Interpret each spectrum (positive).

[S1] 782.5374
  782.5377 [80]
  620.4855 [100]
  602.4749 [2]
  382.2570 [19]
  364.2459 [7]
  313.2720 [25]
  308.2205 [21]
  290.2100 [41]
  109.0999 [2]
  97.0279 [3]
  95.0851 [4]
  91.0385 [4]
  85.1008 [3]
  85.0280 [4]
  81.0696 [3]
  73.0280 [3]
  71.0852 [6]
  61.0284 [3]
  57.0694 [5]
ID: Mass differences fit C6H10O5 to 620.4855. By mass alone: 71.0852 C5H11+, 57.0694 C4H9+. Formula: undetermined. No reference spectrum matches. RT 10.4 min.

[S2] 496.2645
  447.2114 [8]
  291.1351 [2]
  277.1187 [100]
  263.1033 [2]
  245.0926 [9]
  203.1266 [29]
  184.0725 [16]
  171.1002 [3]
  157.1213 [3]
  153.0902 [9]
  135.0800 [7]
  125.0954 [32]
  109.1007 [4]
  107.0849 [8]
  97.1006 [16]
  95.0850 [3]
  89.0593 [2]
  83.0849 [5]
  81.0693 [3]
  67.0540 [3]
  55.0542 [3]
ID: C23H43ClNO8+; most likely C23H39ClO8 as [M+NH4]+. No structure assigned. Estimated probability 0.78. RT 10.3 min.
Peak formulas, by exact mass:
  447.2114 C22H36ClO7+ (loss of CH7NO)
  277.1187 C13H22ClO4+
  245.0926 C12H18ClO3+
  203.1266 C10H19O4+
  184.0725 C6H15ClNO3+
  153.0902 C9H13O2+
  135.0800 C9H11O+
  125.0954 C8H13O+
  107.0849 C8H11+
  97.1006 C7H13+
  83.0849 C6H11+

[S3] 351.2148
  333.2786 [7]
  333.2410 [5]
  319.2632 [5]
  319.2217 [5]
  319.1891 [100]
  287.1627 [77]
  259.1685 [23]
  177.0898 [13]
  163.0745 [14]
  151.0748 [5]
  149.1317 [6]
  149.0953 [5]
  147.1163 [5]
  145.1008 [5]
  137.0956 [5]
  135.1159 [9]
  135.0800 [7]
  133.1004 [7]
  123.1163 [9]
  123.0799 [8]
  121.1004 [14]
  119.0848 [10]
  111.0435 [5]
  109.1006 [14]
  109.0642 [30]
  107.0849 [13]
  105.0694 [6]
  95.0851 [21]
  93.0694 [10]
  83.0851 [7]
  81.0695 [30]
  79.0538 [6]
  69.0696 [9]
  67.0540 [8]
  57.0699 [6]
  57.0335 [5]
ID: C20H31O5+; most likely C20H30O5 as [M+H]+. No structure assigned. Estimated probability 0.85. RT 10.2 min.
Peak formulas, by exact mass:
  319.1891 C19H27O4+ (loss of CH4O)
  287.1627 C18H23O3+ (loss of C2H8O2)
  259.1685 C17H23O2+ (loss of C3H8O3)
  177.0898 C11H13O2+
  163.0745 C10H11O2+
  151.0748 C9H11O2+
  149.1317 C11H17+
  149.0953 C10H13O+
  147.1163 C11H15+
  145.1008 C11H13+
  137.0956 C9H13O+
  135.1159 C10H15+
  135.0800 C9H11O+
  133.1004 C10H13+
  123.1163 C9H15+
  123.0799 C8H11O+
  121.1004 C9H13+
  119.0848 C9H11+
  111.0435 C6H7O2+
  109.1006 C8H13+
  109.0642 C7H9O+
  107.0849 C8H11+
  105.0694 C8H9+
  95.0851 C7H11+
  93.0694 C7H9+
  83.0851 C6H11+
  81.0695 C6H9+
  79.0538 C6H7+
  69.0696 C5H9+
  67.0540 C5H7+
  57.0699 C4H9+
  57.0335 C3H5O+

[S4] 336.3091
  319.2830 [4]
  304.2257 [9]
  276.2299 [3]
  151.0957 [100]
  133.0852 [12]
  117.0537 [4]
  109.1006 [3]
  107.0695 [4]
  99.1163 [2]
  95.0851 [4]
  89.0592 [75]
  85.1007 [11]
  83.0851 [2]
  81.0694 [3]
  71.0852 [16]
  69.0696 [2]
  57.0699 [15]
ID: Tentatively Triethylene Glycol Monododecyl Ether, CCCCCCCCCCCCOCCOCCOCCO or a related isomer (C18H38O4, [M+NH4]+). Estimated probability 0.67. RT 10.3 min.
Peak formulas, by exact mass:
  151.0957 C6H15O4+
  107.0695 C4H11O3+
  85.1007 C6H13+
  71.0852 C5H11+
  57.0699 C4H9+
Chance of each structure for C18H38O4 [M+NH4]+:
  Triethylene Glycol Monododecyl Ether, CCCCCCCCCCCCOCCOCCOCCO 67%
  2-[2-[2-(10-methylundecoxy)ethoxy]ethoxy]ethanol, CC(C)CCCCCCCCCOCCOCCOCCO 3%
  not listed 30%

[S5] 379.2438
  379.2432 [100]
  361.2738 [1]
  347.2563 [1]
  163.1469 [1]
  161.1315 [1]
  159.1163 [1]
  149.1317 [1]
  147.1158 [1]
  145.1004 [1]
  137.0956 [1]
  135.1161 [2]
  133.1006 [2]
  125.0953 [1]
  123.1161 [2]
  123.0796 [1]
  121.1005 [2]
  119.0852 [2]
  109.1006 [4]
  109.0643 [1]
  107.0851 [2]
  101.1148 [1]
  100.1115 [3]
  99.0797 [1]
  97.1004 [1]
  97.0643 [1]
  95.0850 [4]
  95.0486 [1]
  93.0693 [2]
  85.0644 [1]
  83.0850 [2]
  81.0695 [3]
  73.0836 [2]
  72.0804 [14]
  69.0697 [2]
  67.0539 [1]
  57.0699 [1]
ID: Tentative composition C20H36NaO5+. This ion alone may not settle the call. Estimated probability 0.88. RT 10.3 min.
Peak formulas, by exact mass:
  379.2432 C20H36NaO5+ (precursor)
  163.1469 C12H19+
  161.1315 C12H17+
  159.1163 C12H15+
  149.1317 C11H17+
  147.1158 C11H15+
  145.1004 C11H13+
  137.0956 C9H13O+
  135.1161 C10H15+
  133.1006 C10H13+
  125.0953 C8H13O+
  123.1161 C9H15+
  123.0796 C8H11O+
  121.1005 C9H13+
  119.0852 C9H11+
  109.1006 C8H13+
  109.0643 C7H9O+
  107.0851 C8H11+
  99.0797 C6H11O+
  97.1004 C7H13+
  97.0643 C6H9O+
  95.0850 C7H11+
  95.0486 C6H7O+
  93.0693 C7H9+
  85.0644 C5H9O+
  83.0850 C6H11+
  81.0695 C6H9+
  69.0697 C5H9+
  67.0539 C5H7+
  57.0699 C4H9+

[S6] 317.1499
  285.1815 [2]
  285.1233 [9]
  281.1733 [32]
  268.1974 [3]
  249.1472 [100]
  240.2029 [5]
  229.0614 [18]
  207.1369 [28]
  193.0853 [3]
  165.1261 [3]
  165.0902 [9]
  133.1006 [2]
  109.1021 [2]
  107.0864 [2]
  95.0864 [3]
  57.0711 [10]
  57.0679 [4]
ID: Mass differences fit HCl to 281.1733. By mass alone: 165.0902 C10H13O2+. Tentative formulas, best first: C16H26ClO4+ 0.19. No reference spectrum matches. RT 10.3 min.

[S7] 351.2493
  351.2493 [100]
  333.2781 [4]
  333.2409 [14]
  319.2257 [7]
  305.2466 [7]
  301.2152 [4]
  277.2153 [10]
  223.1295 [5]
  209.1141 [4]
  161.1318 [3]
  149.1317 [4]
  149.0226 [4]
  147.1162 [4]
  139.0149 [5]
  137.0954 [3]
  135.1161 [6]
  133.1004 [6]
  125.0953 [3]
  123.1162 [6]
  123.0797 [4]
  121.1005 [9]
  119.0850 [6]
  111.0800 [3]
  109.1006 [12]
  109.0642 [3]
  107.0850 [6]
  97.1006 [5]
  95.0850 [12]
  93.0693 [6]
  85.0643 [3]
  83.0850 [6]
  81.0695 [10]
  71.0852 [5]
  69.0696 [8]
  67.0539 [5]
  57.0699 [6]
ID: C19H36NaO4+; most likely C19H36O4 as [M+Na]+. No structure assigned. This ion alone may not settle the call. Estimated probability 0.93. RT 10.3 min.
Peak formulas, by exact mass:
  351.2493 C19H36NaO4+ (precursor)
  277.2153 C18H29O2+ (loss of CH7NaO2)
  223.1295 C11H20NaO3+
  209.1141 C10H18NaO3+
  161.1318 C12H17+
  149.1317 C11H17+
  147.1162 C11H15+
  137.0954 C9H13O+
  135.1161 C10H15+
  133.1004 C10H13+
  125.0953 C8H13O+
  123.1162 C9H15+
  123.0797 C8H11O+
  121.1005 C9H13+
  119.0850 C9H11+
  111.0800 C7H11O+
  109.1006 C8H13+
  109.0642 C7H9O+
  107.0850 C8H11+
  97.1006 C7H13+
  95.0850 C7H11+
  93.0693 C7H9+
  85.0643 C5H9O+
  83.0850 C6H11+
  81.0695 C6H9+
  71.0852 C5H11+
  69.0696 C5H9+
  67.0539 C5H7+
  57.0699 C4H9+

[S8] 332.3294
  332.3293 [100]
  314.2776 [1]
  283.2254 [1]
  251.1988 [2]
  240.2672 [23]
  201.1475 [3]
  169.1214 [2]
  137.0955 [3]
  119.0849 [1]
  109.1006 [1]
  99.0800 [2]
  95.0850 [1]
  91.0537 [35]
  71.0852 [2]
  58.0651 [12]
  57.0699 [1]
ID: Likely Benzyl-dimethyl-tetradecylammonium, CCCCCCCCCCCCCC[N+](C)(C)Cc1ccccc1 or a close isomer (C23H42N, [M]+). Estimated probability 0.78. RT 10.3 min.
Peak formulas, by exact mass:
  332.3293 C23H42N+ (precursor)
  240.2672 C16H34N+ (loss of C7H8)
  109.1006 C8H13+
  91.0537 C7H7+
  71.0852 C5H11+
  58.0651 C3H8N+
Chance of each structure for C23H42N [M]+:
  Benzyl-dimethyl-tetradecylammonium, CCCCCCCCCCCCCC[N+](C)(C)Cc1ccccc1 78%
  not listed 22%

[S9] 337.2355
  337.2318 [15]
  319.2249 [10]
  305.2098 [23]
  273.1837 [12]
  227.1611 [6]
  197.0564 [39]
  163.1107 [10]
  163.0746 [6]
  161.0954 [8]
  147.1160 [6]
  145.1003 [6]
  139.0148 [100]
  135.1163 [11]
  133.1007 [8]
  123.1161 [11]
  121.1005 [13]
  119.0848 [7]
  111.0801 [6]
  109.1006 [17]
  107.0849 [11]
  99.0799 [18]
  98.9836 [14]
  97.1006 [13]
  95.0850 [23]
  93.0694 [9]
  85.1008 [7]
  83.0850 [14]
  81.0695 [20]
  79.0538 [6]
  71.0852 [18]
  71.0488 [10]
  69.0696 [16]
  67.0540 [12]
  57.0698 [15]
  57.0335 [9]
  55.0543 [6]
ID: C20H33O4+; most likely C20H32O4 as [M+H]+. No structure assigned. Estimated probability 0.72. RT 10.2 min.
Peak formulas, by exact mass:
  337.2318 C20H33O4+ (precursor)
  319.2249 C20H31O3+ (loss of H2O)
  305.2098 C19H29O3+ (loss of CH4O)
  273.1837 C18H25O2+ (loss of C2H8O2)
  163.1107 C11H15O+
  163.0746 C10H11O2+
  161.0954 C11H13O+
  147.1160 C11H15+
  145.1003 C11H13+
  135.1163 C10H15+
  133.1007 C10H13+
  123.1161 C9H15+
  121.1005 C9H13+
  119.0848 C9H11+
  111.0801 C7H11O+
  109.1006 C8H13+
  107.0849 C8H11+
  99.0799 C6H11O+
  97.1006 C7H13+
  95.0850 C7H11+
  93.0694 C7H9+
  85.1008 C6H13+
  83.0850 C6H11+
  81.0695 C6H9+
  79.0538 C6H7+
  71.0852 C5H11+
  71.0488 C4H7O+
  69.0696 C5H9+
  67.0540 C5H7+
  57.0698 C4H9+
  57.0335 C3H5O+
  55.0543 C4H7+

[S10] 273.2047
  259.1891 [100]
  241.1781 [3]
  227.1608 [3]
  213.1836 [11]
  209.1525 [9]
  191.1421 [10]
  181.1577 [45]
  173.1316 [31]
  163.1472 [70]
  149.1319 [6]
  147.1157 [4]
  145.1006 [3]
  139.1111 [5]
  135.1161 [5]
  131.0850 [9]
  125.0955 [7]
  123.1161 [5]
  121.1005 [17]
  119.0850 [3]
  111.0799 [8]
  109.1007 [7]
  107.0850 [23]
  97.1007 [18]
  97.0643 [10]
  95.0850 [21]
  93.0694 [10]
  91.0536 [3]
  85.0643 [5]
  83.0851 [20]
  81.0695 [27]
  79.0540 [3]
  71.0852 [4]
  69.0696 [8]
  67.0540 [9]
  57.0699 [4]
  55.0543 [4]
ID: C15H29O4+; most likely C15H28O4 as [M+H]+. No structure assigned. Estimated probability 0.99. RT 10.3 min.
Peak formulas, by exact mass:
  259.1891 C14H27O4+ (loss of CH2)
  213.1836 C13H25O2+ (loss of C2H4O2)
  209.1525 C13H21O2+ (loss of C2H8O2)
  191.1421 C13H19O+ (loss of C2H10O3)
  181.1577 C12H21O+ (loss of C3H8O3)
  173.1316 C13H17+
  163.1472 C12H19+
  149.1319 C11H17+
  139.1111 C9H15O+
  135.1161 C10H15+
  131.0850 C10H11+
  125.0955 C8H13O+
  123.1161 C9H15+
  121.1005 C9H13+
  111.0799 C7H11O+
  109.1007 C8H13+
  107.0850 C8H11+
  97.1007 C7H13+
  97.0643 C6H9O+
  95.0850 C7H11+
  93.0694 C7H9+
  85.0643 C5H9O+
  83.0851 C6H11+
  81.0695 C6H9+
  69.0696 C5H9+
  67.0540 C5H7+
  55.0543 C4H7+
Chance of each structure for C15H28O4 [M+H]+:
  Dimethyl brassylate, COC(=O)CCCCCCCCCCCC(=O)OC 15%
  not listed 85%

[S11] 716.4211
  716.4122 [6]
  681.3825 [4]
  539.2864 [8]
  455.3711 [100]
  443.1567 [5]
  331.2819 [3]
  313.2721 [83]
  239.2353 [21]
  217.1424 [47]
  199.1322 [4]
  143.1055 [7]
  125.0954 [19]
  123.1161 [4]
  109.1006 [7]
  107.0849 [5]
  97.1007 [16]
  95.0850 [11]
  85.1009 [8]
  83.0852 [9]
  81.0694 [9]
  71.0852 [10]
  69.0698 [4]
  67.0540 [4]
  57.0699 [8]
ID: By mass alone: 143.1055 C8H15O2+, 125.0954 C8H13O+, 109.1006 C8H13+, 107.0849 C8H11+, 97.1007 C7H13+, 95.0850 C7H11+, 85.1009 C6H13+, 83.0852 C6H11+, 81.0694 C6H9+, 71.0852 C5H11+, 57.0699 C4H9+. Tentative formulas, best first: C36H63ClN3O9+ 0.17. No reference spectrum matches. RT 10.1 min.

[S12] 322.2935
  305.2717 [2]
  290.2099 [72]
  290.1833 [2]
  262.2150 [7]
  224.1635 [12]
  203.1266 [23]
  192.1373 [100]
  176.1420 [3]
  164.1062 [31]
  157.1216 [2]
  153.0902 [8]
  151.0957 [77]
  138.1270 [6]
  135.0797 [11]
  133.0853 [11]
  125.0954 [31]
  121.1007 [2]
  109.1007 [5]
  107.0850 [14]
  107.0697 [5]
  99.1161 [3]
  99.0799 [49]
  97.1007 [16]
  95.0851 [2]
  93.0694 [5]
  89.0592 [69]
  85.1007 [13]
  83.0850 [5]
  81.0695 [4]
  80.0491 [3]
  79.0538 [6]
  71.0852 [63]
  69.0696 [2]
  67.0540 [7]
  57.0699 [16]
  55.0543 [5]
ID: C17H40NO4+; most likely C17H36O4 as [M+NH4]+. No structure assigned. Estimated probability 0.95. RT 10.3 min.
Peak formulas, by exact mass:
  151.0957 C6H15O4+
  125.0954 C8H13O+
  109.1007 C8H13+
  107.0850 C8H11+
  107.0697 C4H11O3+
  99.0799 C6H11O+
  97.1007 C7H13+
  93.0694 C7H9+
  85.1007 C6H13+
  83.0850 C6H11+
  81.0695 C6H9+
  79.0538 C6H7+
  71.0852 C5H11+
  67.0540 C5H7+
  57.0699 C4H9+
  55.0543 C4H7+

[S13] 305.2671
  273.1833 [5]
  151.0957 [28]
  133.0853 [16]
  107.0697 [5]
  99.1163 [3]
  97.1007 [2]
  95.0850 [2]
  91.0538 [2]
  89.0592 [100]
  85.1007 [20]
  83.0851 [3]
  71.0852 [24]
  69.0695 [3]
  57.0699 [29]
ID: Likely 2-[2-(2-undecoxyethoxy)ethoxy]ethanol, CCCCCCCCCCCOCCOCCOCCO or a close isomer (C17H36O4, [M+H]+). Likely class: Organooxygen compounds. Estimated probability 0.70. RT 10.4 min.
Peak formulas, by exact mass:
  151.0957 C6H15O4+
  107.0697 C4H11O3+
  85.1007 C6H13+
  71.0852 C5H11+
  57.0699 C4H9+
Chance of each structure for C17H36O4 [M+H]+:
  2-[2-(2-undecoxyethoxy)ethoxy]ethanol, CCCCCCCCCCCOCCOCCOCCO 70%
  2-[2-[2-(2-methyldecoxy)ethoxy]ethoxy]ethanol, CCCCCCCCC(C)COCCOCCOCCO 4%
  not listed 26%

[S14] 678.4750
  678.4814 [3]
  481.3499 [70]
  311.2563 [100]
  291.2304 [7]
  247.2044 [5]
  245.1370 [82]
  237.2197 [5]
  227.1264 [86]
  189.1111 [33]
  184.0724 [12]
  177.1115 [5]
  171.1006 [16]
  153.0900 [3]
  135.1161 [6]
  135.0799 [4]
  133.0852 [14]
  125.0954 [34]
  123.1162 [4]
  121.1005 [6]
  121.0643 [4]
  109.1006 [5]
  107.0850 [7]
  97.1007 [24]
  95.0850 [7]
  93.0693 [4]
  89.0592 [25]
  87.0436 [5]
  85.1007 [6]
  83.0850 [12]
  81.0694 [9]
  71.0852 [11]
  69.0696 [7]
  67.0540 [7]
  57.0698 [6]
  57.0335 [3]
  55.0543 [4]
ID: Tentative composition C35H68NO11+. A better scan would help confirm this. Estimated probability 0.73. RT 10.4 min.
Peak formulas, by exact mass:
  678.4814 C35H68NO11+ (precursor)
  311.2563 C19H35O3+
  291.2304 C19H31O2+
  247.2044 C17H27O+
  245.1370 C12H21O5+
  237.2197 C16H29O+
  227.1264 C12H19O4+
  189.1111 C9H17O4+
  184.0724 C9H12O4+•
  177.1115 C8H17O4+
  171.1006 C9H15O3+
  135.1161 C10H15+
  133.0852 C6H13O3+
  125.0954 C8H13O+
  121.1005 C9H13+
  109.1006 C8H13+
  107.0850 C8H11+
  97.1007 C7H13+
  95.0850 C7H11+
  93.0693 C7H9+
  89.0592 C4H9O2+
  87.0436 C4H7O2+
  85.1007 C6H13+
  83.0850 C6H11+
  81.0694 C6H9+
  71.0852 C5H11+
  69.0696 C5H9+
  67.0540 C5H7+
  57.0698 C4H9+
Chance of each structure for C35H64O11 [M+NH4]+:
  CCCCCCCCCc1ccc(OCCOCCOCCOCCOCCOCCOCCOCCOCCOCCO)cc1 24%
  CCCCCCCCCc1ccccc1OCCOCCOCCOCCOCCOCCOCCOCCOCCOCCO 6%
  not listed 70%

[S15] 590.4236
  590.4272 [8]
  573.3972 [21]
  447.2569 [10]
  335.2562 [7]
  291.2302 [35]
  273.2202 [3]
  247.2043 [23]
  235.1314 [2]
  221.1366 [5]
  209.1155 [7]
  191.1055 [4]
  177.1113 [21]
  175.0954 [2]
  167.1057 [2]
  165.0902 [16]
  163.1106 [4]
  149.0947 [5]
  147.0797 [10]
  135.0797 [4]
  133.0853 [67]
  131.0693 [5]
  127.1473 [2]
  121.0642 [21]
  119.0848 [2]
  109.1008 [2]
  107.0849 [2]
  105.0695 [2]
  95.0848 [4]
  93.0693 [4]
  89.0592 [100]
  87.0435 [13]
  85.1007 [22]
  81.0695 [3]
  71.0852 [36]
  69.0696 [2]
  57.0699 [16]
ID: Tentatively CCCCCCCCCc1ccc(OCCOCCOCCOCCOCCOCCOCCOCCO)cc1 or a related isomer (C31H56O9, [M+NH4]+). Likely class: Phenol ethers. Estimated probability 0.52. RT 10.4 min.
Peak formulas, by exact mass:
  590.4272 C31H60NO9+ (precursor)
  573.3972 C31H57O9+ (loss of NH3)
  447.2569 C22H39O9+
  291.2302 C19H31O2+
  247.2043 C17H27O+
  209.1155 C12H17O3+
  165.0902 C10H13O2+
  163.1106 C11H15O+
  149.0947 C10H13O+
  147.0797 C10H11O+
  135.0797 C9H11O+
  131.0693 C6H11O3+
  121.0642 C8H9O+
  87.0435 C4H7O2+
  85.1007 C6H13+
  71.0852 C5H11+
  57.0699 C4H9+
Chance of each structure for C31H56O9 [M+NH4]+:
  CCCCCCCCCc1ccc(OCCOCCOCCOCCOCCOCCOCCOCCO)cc1 30%
  CCCCCCC(C)(C)c1ccc(OCCOCCOCCOCCOCCOCCOCCOCCO)cc1 20%
  not listed 50%

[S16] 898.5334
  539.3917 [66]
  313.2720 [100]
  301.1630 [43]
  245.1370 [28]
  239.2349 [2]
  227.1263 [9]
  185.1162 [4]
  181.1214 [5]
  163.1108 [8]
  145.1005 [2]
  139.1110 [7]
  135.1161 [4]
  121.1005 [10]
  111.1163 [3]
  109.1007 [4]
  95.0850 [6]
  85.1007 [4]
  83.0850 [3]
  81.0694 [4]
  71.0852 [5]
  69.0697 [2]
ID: C43H80NO18+; most likely C43H76O18 as [M+NH4]+. No structure assigned. Estimated probability 0.79. RT 10.3 min.
Peak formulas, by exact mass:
  539.3917 C31H55O7+
  313.2720 C19H37O3+
  301.1630 C15H25O6+
  245.1370 C12H21O5+
  227.1263 C12H19O4+
  181.1214 C11H17O2+
  163.1108 C11H15O+
  139.1110 C9H15O+
  135.1161 C10H15+
  121.1005 C9H13+
  95.0850 C7H11+
  81.0694 C6H9+
  71.0852 C5H11+

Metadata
Source given for the study: environmental samples
Study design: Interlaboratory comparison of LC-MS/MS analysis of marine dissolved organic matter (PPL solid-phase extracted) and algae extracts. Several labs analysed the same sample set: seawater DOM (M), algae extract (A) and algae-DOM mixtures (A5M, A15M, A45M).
Extract: PPL solid-phase extraction
Material: algae extract 45% in marine DOM
Method: laboratory 30
Study: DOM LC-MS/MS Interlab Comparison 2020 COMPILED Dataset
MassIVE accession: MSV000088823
